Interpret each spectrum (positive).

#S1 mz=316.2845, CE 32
57.070 , 26 [C4H9+]; 70.065 , 21 [C4H8N+];
71.086 , 21 [C5H11+]; 79.074 , 6;
85.101 , 13 [C6H13+]; 88.076 , 65 [C4H10NO+];
102.091 , 9 [C5H12NO+]; 106.086 , 100 [C4H12NO2+];
134.081 , 7 [C5H12NO3+]; 298.311 , 18
C18H38NO3+; most likely C18H37NO3 as [M+H]+. No structure assigned. The spectrum may be mixed. RT = 927 s.
Possible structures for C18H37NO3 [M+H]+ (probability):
  N,N-bis(2-hydroxyethyl)tetradecanamide, CCCCCCCCCCCCCC(=O)N(CCO)CCO 25%
  not listed 75%

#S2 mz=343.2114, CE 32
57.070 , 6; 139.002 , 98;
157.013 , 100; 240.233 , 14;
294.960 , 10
Fragments with one fitting formula: 157.013 C6H5O5+, 57.070 C4H9+. No formula scored well. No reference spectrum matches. RT = 931 s

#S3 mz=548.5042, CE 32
107.049 , 100 [C7H7O+]; 120.966 , 10;
149.060 , 82 [C9H9O2+]; 163.112 , 11 [C11H15O+];
167.070 , 31 [C9H11O3+]; 195.005 , 10;
407.255 , 8; 419.353 , 19 [C27H47O3+];
487.225 , 23; 505.233 , 74
Likely Irganox 1076, CCCCCCCCCCCCCCCCCCOC(=O)CCc1cc(C(C)(C)C)c(O)c(C(C)(C)C)c1 or a close isomer (C35H62O3, [M+NH4]+). Class: Fatty Acyls. RT = 928 s.
Possible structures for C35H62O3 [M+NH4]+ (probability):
  Irganox 1076, CCCCCCCCCCCCCCCCCCOC(=O)CCc1cc(C(C)(C)C)c(O)c(C(C)(C)C)c1 77%
  not listed 23%

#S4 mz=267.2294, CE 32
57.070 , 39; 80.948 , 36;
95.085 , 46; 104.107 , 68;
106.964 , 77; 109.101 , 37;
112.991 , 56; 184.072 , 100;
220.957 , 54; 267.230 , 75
Fragments with one fitting formula: 104.107 C5H14NO+, 57.070 C4H9+. No formula scored well. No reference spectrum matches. The spectrum may be mixed. RT = 939 s

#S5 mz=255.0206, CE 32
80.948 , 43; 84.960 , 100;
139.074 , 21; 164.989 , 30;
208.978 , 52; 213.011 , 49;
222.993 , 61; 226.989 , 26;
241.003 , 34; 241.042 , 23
Probably not a sample metabolite as such: calcium adduct ion, CaC6H15O6S+. The spectrum may be mixed. RT = 927 s

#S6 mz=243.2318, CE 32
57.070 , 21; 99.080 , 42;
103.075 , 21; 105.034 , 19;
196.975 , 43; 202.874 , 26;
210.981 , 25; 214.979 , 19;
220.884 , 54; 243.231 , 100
Best ion formula, uncertain: C15H31O2+. RT = 933 s

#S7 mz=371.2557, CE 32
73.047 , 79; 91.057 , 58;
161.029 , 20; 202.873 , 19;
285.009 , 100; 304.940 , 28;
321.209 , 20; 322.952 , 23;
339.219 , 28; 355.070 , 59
Likely siloxane background ion. The spectrum may be mixed. RT = 930 s

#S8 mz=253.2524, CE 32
57.070 , 50 [C4H9+]; 71.086 , 56 [C5H11+];
81.070 , 40 [C6H9+]; 95.086 , 34 [C7H11+];
98.984 , 48; 109.101 , 30 [C8H13+];
123.117 , 29 [C9H15+]; 141.055 , 32;
141.128 , 81 [C9H17O+]; 197.117 , 100
Composition C17H33O+; not identified further. The spectrum may be mixed. RT = 926 s

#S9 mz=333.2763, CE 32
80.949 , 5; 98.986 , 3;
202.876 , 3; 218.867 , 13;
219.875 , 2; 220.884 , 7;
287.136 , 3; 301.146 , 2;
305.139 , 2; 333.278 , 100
No formula scored well. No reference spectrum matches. RT = 929 s

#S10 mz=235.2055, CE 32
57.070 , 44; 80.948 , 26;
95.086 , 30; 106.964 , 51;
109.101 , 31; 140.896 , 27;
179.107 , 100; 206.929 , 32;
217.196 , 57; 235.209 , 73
C16H27O+; most likely C16H26O as [M+H]+. No structure assigned. The spectrum may be mixed. RT = 933 s

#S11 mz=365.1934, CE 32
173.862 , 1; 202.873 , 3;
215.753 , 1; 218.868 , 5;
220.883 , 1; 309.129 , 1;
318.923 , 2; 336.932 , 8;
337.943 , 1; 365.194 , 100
Composition C18H30NaO6+; not identified further. This ion alone may not settle the call. RT = 931 s

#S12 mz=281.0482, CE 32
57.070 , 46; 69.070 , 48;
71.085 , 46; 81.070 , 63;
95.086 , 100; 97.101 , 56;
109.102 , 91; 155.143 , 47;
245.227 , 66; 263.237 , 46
Fragments with one fitting formula: 95.086 C7H11+, 81.070 C6H9+, 71.085 C5H11+, 69.070 C5H9+, 57.070 C4H9+. No formula scored well. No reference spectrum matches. The spectrum may be mixed. RT = 928 s

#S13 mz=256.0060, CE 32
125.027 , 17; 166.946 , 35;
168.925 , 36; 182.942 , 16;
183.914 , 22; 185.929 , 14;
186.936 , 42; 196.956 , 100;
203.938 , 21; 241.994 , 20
Likely inorganic or metal-containing ion. RT = 925 s

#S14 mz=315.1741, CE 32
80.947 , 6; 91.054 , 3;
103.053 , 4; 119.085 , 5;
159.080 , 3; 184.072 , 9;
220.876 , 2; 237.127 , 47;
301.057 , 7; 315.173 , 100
Mass differences fit C6H6 to 237.127. Formula candidates: C23H23O+, score 0.60; C15H27N2O3S+, score 0.16. If C23H23O+: fragments: 237.127 C17H17O+, 159.080 C11H11O+, 119.085 C9H11+, 91.054 C7H7+. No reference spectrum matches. RT = 935 s

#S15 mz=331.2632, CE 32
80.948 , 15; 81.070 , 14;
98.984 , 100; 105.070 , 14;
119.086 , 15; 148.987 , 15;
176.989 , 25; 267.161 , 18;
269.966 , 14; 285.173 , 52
Composition C22H35O2+; not identified further. This scan alone may not settle the call. The spectrum may be mixed. RT = 930 s

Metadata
Acquired on: Thermo Q Exactive HF-X Orbitrap
Preparation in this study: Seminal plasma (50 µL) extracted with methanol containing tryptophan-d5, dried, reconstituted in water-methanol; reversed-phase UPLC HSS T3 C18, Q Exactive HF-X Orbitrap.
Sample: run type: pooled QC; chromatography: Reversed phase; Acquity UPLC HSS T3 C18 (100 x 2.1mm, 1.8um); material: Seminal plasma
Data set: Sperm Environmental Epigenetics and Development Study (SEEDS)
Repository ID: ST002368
